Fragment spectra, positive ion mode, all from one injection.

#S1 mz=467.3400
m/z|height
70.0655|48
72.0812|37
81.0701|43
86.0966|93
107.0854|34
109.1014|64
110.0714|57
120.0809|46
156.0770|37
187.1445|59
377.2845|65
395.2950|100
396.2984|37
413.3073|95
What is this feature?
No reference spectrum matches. No confident formula. Precursor loses 3 H2O to 413.3073. Fragments with one fitting formula: 120.0809 C8H10N+, 109.1014 C8H13+, 107.0854 C8H11+, 86.0966 C5H12N+, 81.0701 C6H9+, 72.0812 C4H10N+, 70.0655 C4H8N+. Possible markers: 120.0809 (phenylalanine immonium), 86.0966 (leucine or isoleucine immonium), 70.0655 (proline immonium). It comes off at 2.8 min.

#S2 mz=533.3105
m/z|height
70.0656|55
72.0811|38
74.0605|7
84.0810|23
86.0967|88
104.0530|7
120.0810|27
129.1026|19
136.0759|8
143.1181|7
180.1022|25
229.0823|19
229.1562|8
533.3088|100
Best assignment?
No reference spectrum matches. No confident formula. Fragments with one fitting formula: 129.1026 C6H13N2O+, 120.0810 C8H10N+, 86.0967 C5H12N+, 84.0810 C5H10N+, 74.0605 C3H8NO+, 72.0811 C4H10N+, 70.0656 C4H8N+. Possible markers: 120.0810 (phenylalanine immonium), 86.0967 (leucine or isoleucine immonium), 84.0810 (lysine or pipecolate immonium). It comes off at 2.9 min.

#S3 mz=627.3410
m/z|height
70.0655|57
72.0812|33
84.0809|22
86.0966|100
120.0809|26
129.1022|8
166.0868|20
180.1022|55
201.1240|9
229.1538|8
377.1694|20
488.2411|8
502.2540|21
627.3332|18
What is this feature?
Likely formula C33H46N4O8 ([M+H]+, ion C33H47N4O8+). Likely class: Tetrapyrroles and derivatives. This scan alone may not settle the call. It comes off at 2.9 min.
Assigned peaks: m/z 70.0655 C4H8N+ | m/z 72.0812 C4H10N+ | m/z 84.0809 C5H10N+ | m/z 86.0966 C5H12N+ | m/z 120.0809 C8H10N+ | m/z 129.1022 C6H13N2O+ | m/z 166.0868 C9H12NO2+ | m/z 180.1022 C10H14NO2+ | m/z 201.1240 C9H17N2O3+ | m/z 229.1538 C11H21N2O3+ | m/z 502.2540 C26H36N3O7+ | m/z 627.3332 precursor

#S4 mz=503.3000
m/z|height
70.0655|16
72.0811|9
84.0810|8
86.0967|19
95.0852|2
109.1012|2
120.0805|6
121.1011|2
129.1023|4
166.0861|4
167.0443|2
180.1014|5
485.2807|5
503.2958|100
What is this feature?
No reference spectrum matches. No confident formula. Fragments with one fitting formula: 121.1011 C9H13+, 120.0805 C8H10N+, 109.1012 C8H13+, 95.0852 C7H11+, 86.0967 C5H12N+, 84.0810 C5H10N+, 72.0811 C4H10N+, 70.0655 C4H8N+. Possible markers: 120.0805 (phenylalanine immonium), 86.0967 (leucine or isoleucine immonium), 84.0810 (lysine or pipecolate immonium). It comes off at 3.0 min.

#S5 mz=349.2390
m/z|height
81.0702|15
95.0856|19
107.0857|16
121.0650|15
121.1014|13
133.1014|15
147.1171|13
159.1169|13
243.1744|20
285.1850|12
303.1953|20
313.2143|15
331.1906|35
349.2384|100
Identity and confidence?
The ion is C21H33O4+. It comes off at 3.0 min.
Assigned peaks: m/z 81.0702 C6H9+ | m/z 95.0856 C7H11+ | m/z 107.0857 C8H11+ | m/z 121.0650 C8H9O+ | m/z 121.1014 C9H13+ | m/z 133.1014 C10H13+ | m/z 147.1171 C11H15+ | m/z 159.1169 C12H15+ | m/z 243.1744 C17H23O+ | m/z 285.1850 C19H25O2+ | m/z 303.1953 C19H27O3+ | m/z 349.2384 precursor

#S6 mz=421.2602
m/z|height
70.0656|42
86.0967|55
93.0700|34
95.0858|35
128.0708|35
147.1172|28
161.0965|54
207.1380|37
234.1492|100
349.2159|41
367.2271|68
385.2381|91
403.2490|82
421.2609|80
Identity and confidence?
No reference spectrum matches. Formula candidates: C25H33N4O2+, score 0.64. The first would be C25H32N4O2 as [M+H]+. If C25H33N4O2+: fragment formulas: 403.2490 C25H31N4O+, 385.2381 C25H29N4+, 234.1492 C14H20NO2+, 207.1380 C13H19O2+, 161.0965 C11H13O+, 147.1172 C11H15+, 128.0708 C6H10NO2+, 95.0858 C7H11+, 93.0700 C7H9+, 86.0967 C5H12N+, 70.0656 C4H8N+. Precursor loses H2O to 403.2490, 2 H2O to 385.2381. It comes off at 3.0 min.

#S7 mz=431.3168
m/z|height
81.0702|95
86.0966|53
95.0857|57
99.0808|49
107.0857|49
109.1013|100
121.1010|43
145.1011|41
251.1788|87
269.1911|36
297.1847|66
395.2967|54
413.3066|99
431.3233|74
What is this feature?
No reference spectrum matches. No confident formula. Precursor loses H2O to 413.3066, 2 H2O to 395.2967. Fragments with one fitting formula: 145.1011 C11H13+, 121.1010 C9H13+, 109.1013 C8H13+, 107.0857 C8H11+, 99.0808 C6H11O+, 95.0857 C7H11+, 86.0966 C5H12N+, 81.0702 C6H9+. Possible markers: 86.0966 (leucine or isoleucine immonium). It comes off at 3.1 min.

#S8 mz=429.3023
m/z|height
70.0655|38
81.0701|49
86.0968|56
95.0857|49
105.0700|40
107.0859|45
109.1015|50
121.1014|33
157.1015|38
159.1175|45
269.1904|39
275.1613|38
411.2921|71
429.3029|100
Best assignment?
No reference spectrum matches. No confident formula. Precursor loses H2O to 411.2921. Fragments with one fitting formula: 159.1175 C12H15+, 157.1015 C12H13+, 121.1014 C9H13+, 109.1015 C8H13+, 107.0859 C8H11+, 105.0700 C8H9+, 95.0857 C7H11+, 86.0968 C5H12N+, 81.0701 C6H9+, 70.0655 C4H8N+. Possible markers: 86.0968 (leucine or isoleucine immonium), 70.0655 (proline immonium). It comes off at 3.1 min.

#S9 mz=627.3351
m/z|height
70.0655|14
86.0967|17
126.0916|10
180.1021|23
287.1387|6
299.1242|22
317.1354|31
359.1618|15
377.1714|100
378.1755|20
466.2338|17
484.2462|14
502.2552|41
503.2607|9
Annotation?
Likely formula C33H46N4O8 ([M+H]+, ion C33H47N4O8+). It comes off at 3.2 min.
Assigned peaks: m/z 70.0655 C4H8N+ | m/z 86.0967 C5H12N+ | m/z 126.0916 C7H12NO+ | m/z 180.1021 C10H14NO2+ | m/z 287.1387 C16H19N2O3+ | m/z 299.1242 C13H19N2O6+ | m/z 317.1354 C13H21N2O7+ | m/z 359.1618 C19H23N2O5+ | m/z 377.1714 C19H25N2O6+ | m/z 466.2338 C26H32N3O5+ | m/z 502.2552 C26H36N3O7+

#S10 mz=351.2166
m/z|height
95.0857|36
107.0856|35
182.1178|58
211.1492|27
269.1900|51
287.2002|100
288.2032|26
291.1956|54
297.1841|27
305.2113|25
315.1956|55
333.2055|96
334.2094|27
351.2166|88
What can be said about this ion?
Likely formula C20H30O5 ([M+H]+, ion C20H31O5+). It comes off at 3.2 min.
Assigned peaks: m/z 95.0857 C7H11+ | m/z 107.0856 C8H11+ | m/z 269.1900 C19H25O+ | m/z 287.2002 C19H27O2+ | m/z 291.1956 C18H27O3+ | m/z 297.1841 C20H25O2+ | m/z 305.2113 C19H29O3+ | m/z 315.1956 C20H27O3+ | m/z 333.2055 C20H29O4+ | m/z 351.2166 precursor

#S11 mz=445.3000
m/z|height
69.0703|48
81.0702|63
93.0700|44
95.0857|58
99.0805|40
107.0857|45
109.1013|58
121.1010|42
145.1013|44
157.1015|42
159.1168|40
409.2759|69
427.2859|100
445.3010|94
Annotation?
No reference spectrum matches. No confident formula. Fragments with one fitting formula: 159.1168 C12H15+, 157.1015 C12H13+, 145.1013 C11H13+, 121.1010 C9H13+, 109.1013 C8H13+, 107.0857 C8H11+, 95.0857 C7H11+, 93.0700 C7H9+, 81.0702 C6H9+, 69.0703 C5H9+. It comes off at 3.2 min.

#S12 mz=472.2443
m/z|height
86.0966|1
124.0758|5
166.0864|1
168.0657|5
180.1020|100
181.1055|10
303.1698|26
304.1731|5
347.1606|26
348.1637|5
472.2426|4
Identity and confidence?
Best ion formula, uncertain: C25H34N3O6+. Another ion of the same compound would help confirm this. It comes off at 3.2 min.
Assigned peaks: m/z 124.0758 C7H10NO+ | m/z 168.0657 C8H10NO3+ | m/z 180.1020 C10H14NO2+ | m/z 303.1698 C17H23N2O3+ | m/z 347.1606 C18H23N2O5+ | m/z 472.2426 precursor

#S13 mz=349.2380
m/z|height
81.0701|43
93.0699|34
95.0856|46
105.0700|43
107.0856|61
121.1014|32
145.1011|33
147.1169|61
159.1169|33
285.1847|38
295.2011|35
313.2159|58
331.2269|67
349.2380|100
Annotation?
Tentatively Alfadolone, CC12CC(=O)C3C(CCC4CC(O)CCC43C)C1CCC2C(=O)CO or a related isomer (C21H32O4, [M+H]+). It comes off at 3.2 min.
Assigned peaks: m/z 81.0701 C6H9+ | m/z 93.0699 C7H9+ | m/z 95.0856 C7H11+ | m/z 105.0700 C8H9+ | m/z 107.0856 C8H11+ | m/z 121.1014 C9H13+ | m/z 145.1011 C11H13+ | m/z 147.1169 C11H15+ | m/z 159.1169 C12H15+ | m/z 285.1847 C19H25O2+ | m/z 313.2159 C21H29O2+ | m/z 331.2269 C21H31O3+ | m/z 349.2380 precursor
Possible structures for C21H32O4 [M+H]+ (probability): Alfadolone, CC12CC(=O)C3C(CCC4CC(O)CCC43C)C1CCC2C(=O)CO 46% | CC(=O)C1(O)CCC2C3CCC4CC(O)CCC4(C)C3C(=O)CC21C 20% | CC(=O)C1CCC2C3CCC4CC(O)C(O)CC4(C)C3C(=O)CC12C 7% | other 27%

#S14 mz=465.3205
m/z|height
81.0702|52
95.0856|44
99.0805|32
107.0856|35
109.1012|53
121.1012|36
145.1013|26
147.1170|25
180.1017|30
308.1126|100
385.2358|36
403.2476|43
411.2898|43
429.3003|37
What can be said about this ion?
The ion is C27H45O6+. This scan alone may not settle the call. It comes off at 3.4 min.
Assigned peaks: m/z 81.0702 C6H9+ | m/z 95.0856 C7H11+ | m/z 99.0805 C6H11O+ | m/z 107.0856 C8H11+ | m/z 109.1012 C8H13+ | m/z 121.1012 C9H13+ | m/z 145.1013 C11H13+ | m/z 147.1170 C11H15+ | m/z 385.2358 C24H33O4+ | m/z 403.2476 C24H35O5+ | m/z 411.2898 C27H39O3+ | m/z 429.3003 C27H41O4+

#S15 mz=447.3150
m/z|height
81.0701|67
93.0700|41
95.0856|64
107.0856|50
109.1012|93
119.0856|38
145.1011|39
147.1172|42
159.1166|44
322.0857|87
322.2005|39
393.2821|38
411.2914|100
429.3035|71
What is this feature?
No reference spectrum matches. No confident formula. Precursor loses H2O to 429.3035, 3 H2O to 393.2821. Fragments with one fitting formula: 159.1166 C12H15+, 147.1172 C11H15+, 145.1011 C11H13+, 119.0856 C9H11+, 109.1012 C8H13+, 107.0856 C8H11+, 95.0856 C7H11+, 93.0700 C7H9+, 81.0701 C6H9+. It comes off at 3.4 min.

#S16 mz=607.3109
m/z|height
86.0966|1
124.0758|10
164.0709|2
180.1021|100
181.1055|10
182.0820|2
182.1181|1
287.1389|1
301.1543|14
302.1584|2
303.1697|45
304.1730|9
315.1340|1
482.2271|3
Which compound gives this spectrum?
Best ion formula, uncertain: C33H43N4O7+. Likely class: Tetrapyrroles and derivatives. It comes off at 3.5 min.
Assigned peaks: m/z 124.0758 C7H10NO+ | m/z 180.1021 C10H14NO2+ | m/z 301.1543 C17H21N2O3+ | m/z 303.1697 C17H23N2O3+

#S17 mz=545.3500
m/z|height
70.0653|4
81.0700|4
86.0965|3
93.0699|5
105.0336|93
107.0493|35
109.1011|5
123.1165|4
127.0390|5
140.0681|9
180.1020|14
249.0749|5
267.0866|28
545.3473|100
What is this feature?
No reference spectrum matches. No confident formula. Fragments with one fitting formula: 109.1011 C8H13+, 93.0699 C7H9+. It comes off at 3.6 min.

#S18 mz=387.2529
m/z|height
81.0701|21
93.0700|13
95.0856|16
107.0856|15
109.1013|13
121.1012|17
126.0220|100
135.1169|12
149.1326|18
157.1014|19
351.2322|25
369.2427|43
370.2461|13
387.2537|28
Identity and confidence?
The ion is C24H35O4+. Likely class: Steroids and steroid derivatives. It comes off at 3.7 min.
Assigned peaks: m/z 81.0701 C6H9+ | m/z 93.0700 C7H9+ | m/z 95.0856 C7H11+ | m/z 107.0856 C8H11+ | m/z 109.1013 C8H13+ | m/z 121.1012 C9H13+ | m/z 135.1169 C10H15+ | m/z 149.1326 C11H17+ | m/z 157.1014 C12H13+ | m/z 351.2322 C24H31O2+ | m/z 369.2427 C24H33O3+ | m/z 387.2537 precursor

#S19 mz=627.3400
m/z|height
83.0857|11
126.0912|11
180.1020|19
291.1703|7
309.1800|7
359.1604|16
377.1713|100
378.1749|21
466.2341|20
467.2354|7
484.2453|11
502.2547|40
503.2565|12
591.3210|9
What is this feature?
Best ion formula, uncertain: C33H47N4O8+. It comes off at 3.7 min.
Assigned peaks: m/z 83.0857 C6H11+ | m/z 126.0912 C7H12NO+ | m/z 180.1020 C10H14NO2+ | m/z 291.1703 C16H23N2O3+ | m/z 309.1800 C16H25N2O4+ | m/z 359.1604 C19H23N2O5+ | m/z 377.1713 C19H25N2O6+ | m/z 466.2341 C26H32N3O5+ | m/z 484.2453 C26H34N3O6+ | m/z 502.2547 C26H36N3O7+ | m/z 591.3210 C33H43N4O6+

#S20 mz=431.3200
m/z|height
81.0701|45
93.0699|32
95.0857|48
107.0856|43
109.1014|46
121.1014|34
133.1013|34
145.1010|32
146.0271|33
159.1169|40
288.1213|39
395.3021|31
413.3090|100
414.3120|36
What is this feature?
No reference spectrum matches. No confident formula. Precursor loses H2O to 413.3090. Fragments with one fitting formula: 159.1169 C12H15+, 145.1010 C11H13+, 133.1013 C10H13+, 121.1014 C9H13+, 109.1014 C8H13+, 107.0856 C8H11+, 95.0857 C7H11+, 93.0699 C7H9+, 81.0701 C6H9+. It comes off at 3.7 min.

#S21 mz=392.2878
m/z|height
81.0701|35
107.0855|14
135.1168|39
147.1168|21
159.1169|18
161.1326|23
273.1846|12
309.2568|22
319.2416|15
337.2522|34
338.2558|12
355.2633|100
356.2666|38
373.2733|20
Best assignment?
Likely formula C24H38O4 ([M+H]+, ion C24H39O4+). Likely class: Steroids and steroid derivatives. What was isolated is the M+1 isotope of that ion. It comes off at 3.8 min.

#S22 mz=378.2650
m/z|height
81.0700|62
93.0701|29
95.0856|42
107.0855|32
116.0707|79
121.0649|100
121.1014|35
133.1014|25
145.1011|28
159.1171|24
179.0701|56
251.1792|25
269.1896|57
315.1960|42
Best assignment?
The ion is C22H36NO4+. This scan alone may not settle the call. It comes off at 3.8 min.
Assigned peaks: m/z 81.0700 C6H9+ | m/z 93.0701 C7H9+ | m/z 95.0856 C7H11+ | m/z 107.0855 C8H11+ | m/z 121.0649 C8H9O+ | m/z 121.1014 C9H13+ | m/z 133.1014 C10H13+ | m/z 145.1011 C11H13+ | m/z 159.1171 C12H15+ | m/z 179.0701 C10H11O3+ | m/z 251.1792 C19H23+ | m/z 269.1896 C19H25O+ | m/z 315.1960 C20H27O3+

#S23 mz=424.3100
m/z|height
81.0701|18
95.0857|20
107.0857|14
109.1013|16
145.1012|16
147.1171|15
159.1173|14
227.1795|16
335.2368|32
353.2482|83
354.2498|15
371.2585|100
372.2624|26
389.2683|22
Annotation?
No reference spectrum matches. No confident formula. Fragments with one fitting formula: 159.1173 C12H15+, 147.1171 C11H15+, 145.1012 C11H13+, 109.1013 C8H13+, 107.0857 C8H11+, 95.0857 C7H11+, 81.0701 C6H9+. It comes off at 3.8 min.

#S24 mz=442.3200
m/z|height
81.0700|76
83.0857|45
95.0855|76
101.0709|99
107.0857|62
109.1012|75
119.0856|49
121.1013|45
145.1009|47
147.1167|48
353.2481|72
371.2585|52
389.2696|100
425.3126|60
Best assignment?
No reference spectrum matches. No confident formula. Fragments with one fitting formula: 147.1167 C11H15+, 145.1009 C11H13+, 121.1013 C9H13+, 119.0856 C9H11+, 109.1012 C8H13+, 107.0857 C8H11+, 101.0709 C4H9N2O+, 95.0855 C7H11+, 83.0857 C6H11+, 81.0700 C6H9+. It comes off at 3.8 min.

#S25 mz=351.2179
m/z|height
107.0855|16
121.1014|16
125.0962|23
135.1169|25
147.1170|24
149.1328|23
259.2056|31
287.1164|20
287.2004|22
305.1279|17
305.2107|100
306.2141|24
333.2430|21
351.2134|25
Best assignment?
Likely formula C20H30O5 ([M+H]+, ion C20H31O5+). This scan alone may not settle the call. It comes off at 3.9 min.
Assigned peaks: m/z 107.0855 C8H11+ | m/z 121.1014 C9H13+ | m/z 125.0962 C8H13O+ | m/z 135.1169 C10H15+ | m/z 147.1170 C11H15+ | m/z 149.1328 C11H17+ | m/z 259.2056 C18H27O+ | m/z 287.2004 C19H27O2+ | m/z 305.2107 C19H29O3+ | m/z 351.2134 precursor
Possible structures for C20H30O5 [M+H]+ (probability): CC1C(=O)C23CC(O)C4C(C)(C(=O)O)CCCC4(C)C2(O)CCC1C3 15% | CC(C)C1(OO)C=C2C(=O)CC3C(C)(C(=O)O)CCCC3(C)C2CC1 4% | other 81%

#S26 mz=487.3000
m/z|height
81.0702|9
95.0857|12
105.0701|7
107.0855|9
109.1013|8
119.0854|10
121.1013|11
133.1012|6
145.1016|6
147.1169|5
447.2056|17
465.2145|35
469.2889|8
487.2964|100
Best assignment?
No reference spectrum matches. No confident formula. Precursor loses H2O to 469.2889. Fragments with one fitting formula: 147.1169 C11H15+, 145.1016 C11H13+, 133.1012 C10H13+, 121.1013 C9H13+, 119.0854 C9H11+, 109.1013 C8H13+, 107.0855 C8H11+, 105.0701 C8H9+, 95.0857 C7H11+, 81.0702 C6H9+. It comes off at 4.0 min.

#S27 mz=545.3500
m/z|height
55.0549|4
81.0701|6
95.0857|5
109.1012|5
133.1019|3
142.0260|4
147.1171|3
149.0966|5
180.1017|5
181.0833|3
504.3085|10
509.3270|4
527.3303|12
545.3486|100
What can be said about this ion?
Best ion formula, uncertain: C32H49O7+. This scan alone may not settle the call. It comes off at 4.1 min.
Assigned peaks: m/z 55.0549 C4H7+ | m/z 81.0701 C6H9+ | m/z 95.0857 C7H11+ | m/z 109.1012 C8H13+ | m/z 133.1019 C10H13+ | m/z 142.0260 C6H6O4+• | m/z 147.1171 C11H15+ | m/z 149.0966 C10H13O+ | m/z 504.3085 C29H44O7+• | m/z 509.3270 C32H45O5+ | m/z 545.3486 precursor

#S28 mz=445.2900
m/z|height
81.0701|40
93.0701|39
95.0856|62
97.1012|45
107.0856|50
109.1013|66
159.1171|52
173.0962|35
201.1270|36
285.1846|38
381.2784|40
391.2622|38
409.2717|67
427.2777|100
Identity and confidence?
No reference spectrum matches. No confident formula. Fragments with one fitting formula: 159.1171 C12H15+, 109.1013 C8H13+, 107.0856 C8H11+, 97.1012 C7H13+, 95.0856 C7H11+, 93.0701 C7H9+, 81.0701 C6H9+. It comes off at 4.1 min.

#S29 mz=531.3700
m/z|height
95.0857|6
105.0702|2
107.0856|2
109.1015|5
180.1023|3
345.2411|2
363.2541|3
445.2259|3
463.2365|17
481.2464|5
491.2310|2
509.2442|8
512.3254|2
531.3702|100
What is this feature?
Best ion formula, uncertain: C32H51O6+. This scan alone may not settle the call. It comes off at 4.1 min.

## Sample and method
Sample origin: Rattus norvegicus
Instrument: Q Exactive
Material: feces
Data set: ONR RatStudy
